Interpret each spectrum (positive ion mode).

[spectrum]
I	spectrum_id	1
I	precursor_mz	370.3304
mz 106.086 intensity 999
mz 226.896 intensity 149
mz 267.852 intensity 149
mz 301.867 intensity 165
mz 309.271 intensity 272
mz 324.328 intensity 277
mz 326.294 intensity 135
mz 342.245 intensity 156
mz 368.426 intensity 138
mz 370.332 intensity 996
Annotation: Ion formula probably C22H44NO3+. RT 6.8 min.

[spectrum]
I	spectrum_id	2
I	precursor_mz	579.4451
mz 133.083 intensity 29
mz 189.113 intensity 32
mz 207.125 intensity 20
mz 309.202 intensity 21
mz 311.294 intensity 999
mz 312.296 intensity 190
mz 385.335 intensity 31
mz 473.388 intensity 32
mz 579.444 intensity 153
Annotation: Ion formula probably C31H63O9+. (p = 0.60). RT 7.8 min.
Peaks: 311.294 C20H39O2+; 579.444 precursor
Ranked candidates for C31H62O9 [M+H]+: CCCCCCCCCCCCCCCCCC(=O)OCCOCC(COCCOCCOCCO)OCCO (in silico) (0.10); not listed (0.90)

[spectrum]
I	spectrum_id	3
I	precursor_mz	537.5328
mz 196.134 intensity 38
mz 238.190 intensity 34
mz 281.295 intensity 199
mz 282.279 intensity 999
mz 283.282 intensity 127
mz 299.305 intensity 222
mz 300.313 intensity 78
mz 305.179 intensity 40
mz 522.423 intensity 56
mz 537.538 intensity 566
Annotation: [M+H]+ of C34H68N2O2; a weak lead is N-[2-(hexadecanoylamino)ethyl]hexadecanamide, CCCCCCCCCCCCCCCC(=O)NCCNC(=O)CCCCCCCCCCCCCCC or something close to it. Class: Fatty Acyls. (p = 0.66). RT 8.9 min.
Peaks: 281.295 C18H37N2+; 282.279 C18H36NO+; 299.305 C18H39N2O+; 537.538 precursor
Ranked candidates for C34H68N2O2 [M+H]+: N-[2-(hexadecanoylamino)ethyl]hexadecanamide, CCCCCCCCCCCCCCCC(=O)NCCNC(=O)CCCCCCCCCCCCCCC (0.66); not listed (0.34)

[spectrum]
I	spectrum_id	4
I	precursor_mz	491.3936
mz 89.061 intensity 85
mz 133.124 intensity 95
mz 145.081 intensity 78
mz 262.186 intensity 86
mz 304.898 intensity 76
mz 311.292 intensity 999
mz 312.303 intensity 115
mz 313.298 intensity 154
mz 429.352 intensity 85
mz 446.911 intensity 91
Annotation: Ion formula probably C27H55O7+. (p = 0.58). RT 7.9 min.
Peaks: 133.124 C7H17O2+; 311.292 C20H39O2+
Ranked candidates for C27H54O7 [M+H]+: 2-[2,3-bis(2-hydroxyethoxy)propoxy]ethyl octadecanoate, CCCCCCCCCCCCCCCCCC(=O)OCCOCC(COCCO)OCCO (0.31); not listed (0.69)

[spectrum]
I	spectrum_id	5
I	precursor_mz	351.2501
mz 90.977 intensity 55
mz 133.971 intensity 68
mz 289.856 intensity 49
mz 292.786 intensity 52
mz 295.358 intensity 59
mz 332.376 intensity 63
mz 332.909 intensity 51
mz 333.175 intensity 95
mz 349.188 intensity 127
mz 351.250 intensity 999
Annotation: Ion formula C19H36NaO4+; adduct and structure open. This ion alone may not settle the call. RT 6.7 min.

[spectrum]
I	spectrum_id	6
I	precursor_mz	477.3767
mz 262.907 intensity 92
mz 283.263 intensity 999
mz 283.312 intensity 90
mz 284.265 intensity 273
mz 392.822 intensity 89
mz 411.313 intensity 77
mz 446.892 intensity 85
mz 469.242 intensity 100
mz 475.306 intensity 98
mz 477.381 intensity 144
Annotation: [M+H]+ of C26H52O7; a weak lead is CCCCCCCCCCCCCCCC(=O)OCCOCCOCCOCCOCCO or something close to it. Class: Fatty Acyls. This scan alone may not settle the call. (p = 0.54). RT 7.6 min.
Peaks: 283.263 C18H35O2+; 411.313 C24H43O5+ loss of C2H10O2; 477.381 precursor
Ranked candidates for C26H52O7 [M+H]+: CCCCCCCCCCCCCCCC(=O)OCCOCCOCCOCCOCCO (0.54); not listed (0.46)

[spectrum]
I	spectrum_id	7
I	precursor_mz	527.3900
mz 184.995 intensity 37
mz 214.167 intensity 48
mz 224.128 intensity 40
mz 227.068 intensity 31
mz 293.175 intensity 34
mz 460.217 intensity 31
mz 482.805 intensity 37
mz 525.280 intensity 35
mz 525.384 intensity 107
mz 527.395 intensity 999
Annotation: Ion formula probably C28H56NaO7+. This ion alone may not settle the call. RT 8.2 min.

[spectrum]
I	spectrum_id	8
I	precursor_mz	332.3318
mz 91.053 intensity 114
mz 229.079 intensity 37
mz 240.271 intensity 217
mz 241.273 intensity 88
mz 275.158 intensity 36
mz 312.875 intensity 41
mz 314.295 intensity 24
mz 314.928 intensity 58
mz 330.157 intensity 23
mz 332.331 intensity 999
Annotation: [M]+ of C23H42N: Benzyl-dimethyl-tetradecylammonium, CCCCCCCCCCCCCC[N+](C)(C)Cc1ccccc1, or an isomer much like it. Class: Benzene and substituted derivatives. This scan alone may not settle the call. (p = 0.93). RT 6.3 min.
Peaks: 91.053 C7H7+; 240.271 C16H34N+ loss of C7H8; 332.331 precursor
Ranked candidates: Benzyl-dimethyl-tetradecylammonium, CCCCCCCCCCCCCC[N+](C)(C)Cc1ccccc1 as [M]+ (0.39); Piptamine(antibiotic), CCCCCCCCCCCCCCCN(C)Cc1ccccc1 as [M+H]+ (0.04); not listed (0.57)

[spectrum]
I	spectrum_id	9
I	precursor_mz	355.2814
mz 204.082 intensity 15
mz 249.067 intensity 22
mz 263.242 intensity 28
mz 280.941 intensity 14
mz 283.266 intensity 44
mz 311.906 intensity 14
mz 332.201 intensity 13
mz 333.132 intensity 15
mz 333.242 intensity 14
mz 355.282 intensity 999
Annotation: Ion formula probably C21H39O4+. This scan alone may not settle the call. RT 6.9 min.

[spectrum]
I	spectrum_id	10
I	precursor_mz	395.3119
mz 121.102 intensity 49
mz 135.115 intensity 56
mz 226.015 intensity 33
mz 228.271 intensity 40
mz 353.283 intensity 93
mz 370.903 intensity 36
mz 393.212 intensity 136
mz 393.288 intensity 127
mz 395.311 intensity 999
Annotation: Ion formula probably C24H43O4+. This scan alone may not settle the call. RT 8.2 min.

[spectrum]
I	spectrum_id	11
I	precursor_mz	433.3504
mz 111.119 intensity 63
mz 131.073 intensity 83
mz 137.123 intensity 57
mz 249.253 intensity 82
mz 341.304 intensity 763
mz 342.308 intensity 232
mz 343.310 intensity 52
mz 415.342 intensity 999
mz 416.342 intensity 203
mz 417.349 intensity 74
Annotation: Ion formula probably C24H49O6+. This scan alone may not settle the call. (p = 0.73). RT 7.4 min.
Peaks: 341.304 C21H41O3+ loss of C3H8O3; 415.342 C24H47O5+ loss of H2O
Ranked candidates for C24H48O6 [M+H]+: 3-(2,3-Dihydroxypropoxy)-2-hydroxypropyl stearate, CCCCCCCCCCCCCCCCCC(=O)OCC(O)COCC(O)CO (0.30); CC(C)CCCCCCCCCCCCCCC(=O)OCC(O)COCC(O)CO (0.05); not listed (0.65)

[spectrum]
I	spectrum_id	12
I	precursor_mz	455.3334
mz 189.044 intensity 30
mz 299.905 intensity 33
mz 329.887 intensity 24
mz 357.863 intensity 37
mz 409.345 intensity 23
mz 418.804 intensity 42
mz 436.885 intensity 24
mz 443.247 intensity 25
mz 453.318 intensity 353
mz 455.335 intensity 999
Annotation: Ion formula probably C24H48NaO6+. This ion alone may not settle the call. RT 7.1 min.

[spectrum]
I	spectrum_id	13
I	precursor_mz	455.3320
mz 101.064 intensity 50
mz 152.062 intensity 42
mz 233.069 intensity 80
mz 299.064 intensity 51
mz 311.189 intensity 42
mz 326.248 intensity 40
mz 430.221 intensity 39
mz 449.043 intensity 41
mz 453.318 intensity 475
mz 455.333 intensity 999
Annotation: Ion formula probably C24H48NaO6+. This ion alone may not settle the call. RT 7.1 min.

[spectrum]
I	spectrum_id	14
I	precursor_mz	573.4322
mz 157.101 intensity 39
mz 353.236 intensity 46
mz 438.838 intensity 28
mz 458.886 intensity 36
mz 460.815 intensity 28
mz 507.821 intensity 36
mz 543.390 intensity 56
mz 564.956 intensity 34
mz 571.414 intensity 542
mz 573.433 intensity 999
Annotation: Ion formula C30H62NaO8+; adduct and structure open. This ion alone may not settle the call. RT 7.9 min.

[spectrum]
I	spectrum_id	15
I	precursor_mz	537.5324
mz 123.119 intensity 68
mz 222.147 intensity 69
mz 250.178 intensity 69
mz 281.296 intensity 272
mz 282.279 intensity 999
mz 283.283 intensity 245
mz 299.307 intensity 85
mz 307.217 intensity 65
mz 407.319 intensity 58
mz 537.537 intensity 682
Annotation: [M+H]+ of C34H68N2O2; a weak lead is N-[2-(hexadecanoylamino)ethyl]hexadecanamide, CCCCCCCCCCCCCCCC(=O)NCCNC(=O)CCCCCCCCCCCCCCC or something close to it. Class: Fatty Acyls. This scan alone may not settle the call. (p = 0.59). RT 8.9 min.
Peaks: 281.296 C18H37N2+; 282.279 C18H36NO+; 299.307 C18H39N2O+; 537.537 precursor
Ranked candidates for C34H68N2O2 [M+H]+: N-[2-(hexadecanoylamino)ethyl]hexadecanamide, CCCCCCCCCCCCCCCC(=O)NCCNC(=O)CCCCCCCCCCCCCCC (0.59); not listed (0.41)

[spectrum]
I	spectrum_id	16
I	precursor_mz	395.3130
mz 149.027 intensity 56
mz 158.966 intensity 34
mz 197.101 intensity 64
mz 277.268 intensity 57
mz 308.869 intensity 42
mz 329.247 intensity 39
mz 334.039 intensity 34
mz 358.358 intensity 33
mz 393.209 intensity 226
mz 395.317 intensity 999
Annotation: Ion formula probably C24H43O4+. This scan alone may not settle the call. RT 8.2 min.

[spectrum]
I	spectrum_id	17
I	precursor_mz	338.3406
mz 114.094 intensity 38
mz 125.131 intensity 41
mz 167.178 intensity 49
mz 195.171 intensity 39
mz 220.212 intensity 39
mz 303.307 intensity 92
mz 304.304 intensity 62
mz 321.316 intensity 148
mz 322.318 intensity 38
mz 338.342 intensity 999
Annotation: Tentatively the lipid FA 22:1 amide (C22H43NO, [M+H]+). (p = 0.60). RT 8.4 min.
Peaks: 125.131 C9H17+; 167.178 C12H23+; 303.307 C22H39+ loss of H2O + NH3; 321.316 C22H41O+ loss of NH3; 338.342 precursor

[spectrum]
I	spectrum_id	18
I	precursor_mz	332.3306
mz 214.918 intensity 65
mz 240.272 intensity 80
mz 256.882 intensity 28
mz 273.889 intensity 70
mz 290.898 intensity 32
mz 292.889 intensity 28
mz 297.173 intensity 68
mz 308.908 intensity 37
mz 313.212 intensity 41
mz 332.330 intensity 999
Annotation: Ion formula probably C23H42N+. This scan alone may not settle the call. RT 6.3 min.

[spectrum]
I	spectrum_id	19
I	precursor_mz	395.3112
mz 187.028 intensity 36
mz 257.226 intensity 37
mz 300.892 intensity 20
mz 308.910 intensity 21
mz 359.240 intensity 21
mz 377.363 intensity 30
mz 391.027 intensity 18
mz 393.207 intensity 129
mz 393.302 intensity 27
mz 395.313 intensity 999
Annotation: Ion formula probably C24H43O4+. This scan alone may not settle the call. RT 8.2 min.

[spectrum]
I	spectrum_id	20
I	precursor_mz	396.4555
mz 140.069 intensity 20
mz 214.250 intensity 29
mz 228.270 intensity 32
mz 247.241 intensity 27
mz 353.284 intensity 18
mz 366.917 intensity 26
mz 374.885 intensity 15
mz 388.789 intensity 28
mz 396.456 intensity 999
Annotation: Ion formula probably C27H58N+. RT 8.1 min.

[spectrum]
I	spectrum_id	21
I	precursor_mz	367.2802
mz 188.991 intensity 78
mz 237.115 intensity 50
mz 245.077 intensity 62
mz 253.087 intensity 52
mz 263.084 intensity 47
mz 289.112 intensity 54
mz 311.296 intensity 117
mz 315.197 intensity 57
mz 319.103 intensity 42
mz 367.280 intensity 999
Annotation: Ion formula probably C20H40NaO4+. This ion alone may not settle the call. RT 7.5 min.

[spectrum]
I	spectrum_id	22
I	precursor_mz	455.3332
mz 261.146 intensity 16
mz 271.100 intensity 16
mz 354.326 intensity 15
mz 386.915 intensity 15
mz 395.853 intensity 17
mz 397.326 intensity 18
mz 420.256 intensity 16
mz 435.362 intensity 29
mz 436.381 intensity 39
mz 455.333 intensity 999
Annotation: Ion formula C24H48NaO6+; adduct and structure open. This ion alone may not settle the call. RT 7.3 min.

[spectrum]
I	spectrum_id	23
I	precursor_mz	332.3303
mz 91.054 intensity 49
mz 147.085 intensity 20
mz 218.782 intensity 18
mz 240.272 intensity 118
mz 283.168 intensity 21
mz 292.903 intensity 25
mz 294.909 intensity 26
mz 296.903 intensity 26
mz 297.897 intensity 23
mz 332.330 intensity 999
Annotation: Ion formula probably C23H42N+. RT 6.3 min.

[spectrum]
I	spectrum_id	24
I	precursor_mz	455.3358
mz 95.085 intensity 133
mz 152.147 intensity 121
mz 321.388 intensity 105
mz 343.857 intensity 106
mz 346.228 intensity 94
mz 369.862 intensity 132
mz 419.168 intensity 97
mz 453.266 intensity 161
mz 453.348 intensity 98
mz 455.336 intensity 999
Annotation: Ion formula probably C24H48NaO6+. This ion alone may not settle the call. RT 7.4 min.

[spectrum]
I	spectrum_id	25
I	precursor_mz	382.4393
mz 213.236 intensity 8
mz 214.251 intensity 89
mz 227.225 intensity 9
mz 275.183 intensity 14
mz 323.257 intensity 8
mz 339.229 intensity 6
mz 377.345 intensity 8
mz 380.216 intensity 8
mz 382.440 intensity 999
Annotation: Ion formula probably C26H56N+. RT 7.7 min.

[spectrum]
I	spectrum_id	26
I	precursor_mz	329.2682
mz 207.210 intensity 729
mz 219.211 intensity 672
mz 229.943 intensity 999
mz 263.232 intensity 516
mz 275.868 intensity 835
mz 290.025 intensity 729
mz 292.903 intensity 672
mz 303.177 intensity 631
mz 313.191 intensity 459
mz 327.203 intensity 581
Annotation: Ion formula C19H37O4+; adduct and structure open. This scan alone may not settle the call. Some main peaks are unassigned, so the spectrum may be mixed. RT 6.8 min.

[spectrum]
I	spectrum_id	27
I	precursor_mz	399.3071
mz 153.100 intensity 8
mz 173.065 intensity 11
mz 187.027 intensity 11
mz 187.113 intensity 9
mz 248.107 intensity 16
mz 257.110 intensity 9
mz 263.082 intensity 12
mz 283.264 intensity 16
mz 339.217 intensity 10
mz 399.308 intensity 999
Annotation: Ion formula C21H44NaO5+; adduct and structure open. This ion alone may not settle the call. RT 6.9 min.

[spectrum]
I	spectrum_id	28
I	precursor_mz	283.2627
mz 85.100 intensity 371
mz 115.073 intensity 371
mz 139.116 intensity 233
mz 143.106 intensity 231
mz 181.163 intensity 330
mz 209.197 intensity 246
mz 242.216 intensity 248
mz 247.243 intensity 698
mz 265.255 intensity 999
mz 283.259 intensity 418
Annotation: Ion formula C18H35O2+; adduct and structure open. RT 7.7 min.

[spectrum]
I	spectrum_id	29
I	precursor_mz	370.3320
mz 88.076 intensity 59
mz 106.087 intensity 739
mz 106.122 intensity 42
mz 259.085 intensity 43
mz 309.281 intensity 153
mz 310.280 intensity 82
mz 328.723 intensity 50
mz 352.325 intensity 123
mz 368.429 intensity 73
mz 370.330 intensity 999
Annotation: Probably FA 18:1 amide of diethanolamine, C22H43NO3, as [M+H]+. (p = 0.79). RT 6.8 min.
Peaks: 88.076 C4H10NO+; 106.087 C4H12NO2+; 309.281 C20H37O2+ loss of C2H7NO; 352.325 C22H42NO2+ loss of H2O; 370.330 precursor

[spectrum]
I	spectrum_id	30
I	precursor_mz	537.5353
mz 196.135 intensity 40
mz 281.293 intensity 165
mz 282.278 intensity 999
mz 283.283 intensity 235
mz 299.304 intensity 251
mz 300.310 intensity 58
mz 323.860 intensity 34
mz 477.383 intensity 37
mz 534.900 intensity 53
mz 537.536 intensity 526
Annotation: [M+H]+ of C34H68N2O2; a weak lead is N-[2-(hexadecanoylamino)ethyl]hexadecanamide, CCCCCCCCCCCCCCCC(=O)NCCNC(=O)CCCCCCCCCCCCCCC or something close to it. Class: Fatty Acyls. This scan alone may not settle the call. (p = 0.53). RT 8.9 min.
Peaks: 281.293 C18H37N2+; 282.278 C18H36NO+; 299.304 C18H39N2O+; 537.536 precursor
Ranked candidates for C34H68N2O2 [M+H]+: N-[2-(hexadecanoylamino)ethyl]hexadecanamide, CCCCCCCCCCCCCCCC(=O)NCCNC(=O)CCCCCCCCCCCCCCC (0.53); not listed (0.47)

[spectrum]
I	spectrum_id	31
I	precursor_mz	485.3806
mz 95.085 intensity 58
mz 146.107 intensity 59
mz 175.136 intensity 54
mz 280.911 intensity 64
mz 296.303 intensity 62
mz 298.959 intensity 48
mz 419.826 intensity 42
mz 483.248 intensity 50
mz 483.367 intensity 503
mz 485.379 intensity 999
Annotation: Ion formula probably C26H54NaO6+. This ion alone may not settle the call. RT 8.0 min.

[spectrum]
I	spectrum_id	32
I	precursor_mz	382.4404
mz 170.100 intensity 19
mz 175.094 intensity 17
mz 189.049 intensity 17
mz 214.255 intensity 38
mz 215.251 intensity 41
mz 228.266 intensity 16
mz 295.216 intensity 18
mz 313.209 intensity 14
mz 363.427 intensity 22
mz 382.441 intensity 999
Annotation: Ion formula probably C26H56N+. This scan alone may not settle the call. RT 7.6 min.

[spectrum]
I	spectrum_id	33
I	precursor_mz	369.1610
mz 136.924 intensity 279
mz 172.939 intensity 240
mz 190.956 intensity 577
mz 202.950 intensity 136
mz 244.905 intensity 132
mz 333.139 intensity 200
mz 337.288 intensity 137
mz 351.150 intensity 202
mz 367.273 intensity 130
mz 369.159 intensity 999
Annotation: Losses from the precursor: H2O to 351.150, 2 H2O to 333.139. Formula: undetermined. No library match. RT 6.3 min.

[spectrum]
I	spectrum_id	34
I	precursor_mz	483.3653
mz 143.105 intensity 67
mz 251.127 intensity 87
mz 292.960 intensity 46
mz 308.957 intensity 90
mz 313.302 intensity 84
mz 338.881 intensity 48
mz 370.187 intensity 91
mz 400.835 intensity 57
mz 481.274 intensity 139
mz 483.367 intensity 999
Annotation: Ion formula probably C26H52NaO6+. This ion alone may not settle the call. RT 8.1 min.

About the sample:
Organism: Homo sapiens
Mass spectrometer: maXis
Run details: extract: ethanol-water 1:1; clinical group: healthy; material: facial skin swab; method: C18 reverse phase, ESI positive, maXis
Project: Shiseido skin samples
Tags: skin, beauty products
